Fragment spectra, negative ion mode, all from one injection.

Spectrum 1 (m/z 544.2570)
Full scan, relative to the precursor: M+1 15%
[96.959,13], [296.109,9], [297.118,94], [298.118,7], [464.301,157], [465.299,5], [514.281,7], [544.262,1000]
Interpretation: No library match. Tentative formulas, best first: C26H42NO9S- (score 0.57, explains 79%). Top candidate: [M-H]- of C26H43NO9S. If C26H42NO9S-: fragments: 464.301 C26H42NO6-, 297.118 C11H21O9-, 96.959 HO4S-. Precursor loses SO3 to 464.301. RT 4.2 min. Energy setting: 30.

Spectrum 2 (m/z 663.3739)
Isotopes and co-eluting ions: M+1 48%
[75.009,19] "C2H3O3-", [85.029,13] "C4H5O2-", [113.024,46] "C5H5O3-", [152.996,6], [157.013,6] "C6H5O5-", [171.006,6], [175.024,19] "C6H7O6-", [443.318,7], [487.301,72], [488.314,5], [519.317,6] "C26H47O10- (C10H8O lost)", [571.197,12], [572.196,10], [645.359,7], [663.372,1000] "C36H55O11- precursor"
Interpretation: Best ion formula, uncertain: C36H55O11-. Estimated probability 0.68. RT 4.2 min. Energy setting: 30.

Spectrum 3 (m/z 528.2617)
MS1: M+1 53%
[96.960,10] "HO4S-", [122.975,18] "C2H3O4S-", [296.111,8], [297.118,12], [528.262,1000] "C26H42NO8S- precursor"
Interpretation: Likely formula C26H43NO8S ([M-H]-, ion C26H42NO8S-). Likely class: Steroids and steroid derivatives. This scan alone may not settle the call. Estimated probability 0.76. RT 4.2 min. Energy setting: 30.
Possible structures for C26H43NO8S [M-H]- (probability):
  CC(C=CC(=O)NCCS(=O)(=O)O)C1CCC2C3C(O)C(O)C4CC(O)CCC4(C)C3CC(O)C12C 26%
  CC(CCC(=O)NCCS(=O)(=O)O)C1CCC2C3C(O)C(O)C4CC(=O)CCC4(C)C3CC(O)C12C 3%
  other 71%

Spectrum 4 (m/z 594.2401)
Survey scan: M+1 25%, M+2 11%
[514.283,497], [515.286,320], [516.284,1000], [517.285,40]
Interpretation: Best ion formula, uncertain: C26H44NO10S2-. RT 4.2 min. Energy setting: 30.

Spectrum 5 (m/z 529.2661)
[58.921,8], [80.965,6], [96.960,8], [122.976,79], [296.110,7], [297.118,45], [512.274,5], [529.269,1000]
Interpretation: Best ion formula, uncertain: C26H42NO8S-. What was isolated is the M+1 isotope of that ion. Estimated probability 0.68. RT 4.2 min. Energy setting: 30.

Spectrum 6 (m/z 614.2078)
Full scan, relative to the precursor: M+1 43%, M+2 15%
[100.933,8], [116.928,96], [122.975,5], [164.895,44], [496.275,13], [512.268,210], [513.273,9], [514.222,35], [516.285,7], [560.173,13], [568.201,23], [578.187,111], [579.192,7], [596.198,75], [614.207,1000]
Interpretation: Best ion formula, uncertain: C26H41NNaO10S2-. This ion alone may not settle the call. RT 4.2 min. Energy setting: 30.

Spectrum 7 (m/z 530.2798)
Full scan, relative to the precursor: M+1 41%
[58.921,35], [122.975,406] "C2H3O4S-", [297.118,11], [512.270,30], [530.276,1000] "C26H44NO8S- precursor"
Interpretation: Likely formula C26H45NO8S ([M-H]-, ion C26H44NO8S-). Likely class: Steroids and steroid derivatives. This scan alone may not settle the call. Estimated probability 0.71. RT 4.2 min. Energy setting: 30.

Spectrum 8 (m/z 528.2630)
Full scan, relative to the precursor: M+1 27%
[96.960,6] "HO4S-", [122.975,6] "C2H3O4S-", [528.262,1000] "C26H42NO8S- precursor"
Interpretation: Likely formula C26H43NO8S ([M-H]-, ion C26H42NO8S-). Likely class: Steroids and steroid derivatives. This scan alone may not settle the call. Estimated probability 0.76. RT 4.2 min. Energy setting: 30.
Possible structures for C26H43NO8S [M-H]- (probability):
  CC(C=CC(=O)NCCS(=O)(=O)O)C1CCC2C3C(O)C(O)C4CC(O)CCC4(C)C3CC(O)C12C 26%
  CC(CCC(=O)NCCS(=O)(=O)O)C1CCC2C3C(O)C(O)C4CC(=O)CCC4(C)C3CC(O)C12C 3%
  other 71%

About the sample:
Species: Mus musculus
Mass spectrometer: Thermo Orbitrap Exploris 120
Preparation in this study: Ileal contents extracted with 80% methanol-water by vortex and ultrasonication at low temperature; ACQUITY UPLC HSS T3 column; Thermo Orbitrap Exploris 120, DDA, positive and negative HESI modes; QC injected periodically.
Material: ileal contents
Time: 8 weeks
Treatment: sodium fluoride (gavage)
Strain: C57BL/6J
Extract: 80% methanol-water
Dose: 12 mg/kg
Title: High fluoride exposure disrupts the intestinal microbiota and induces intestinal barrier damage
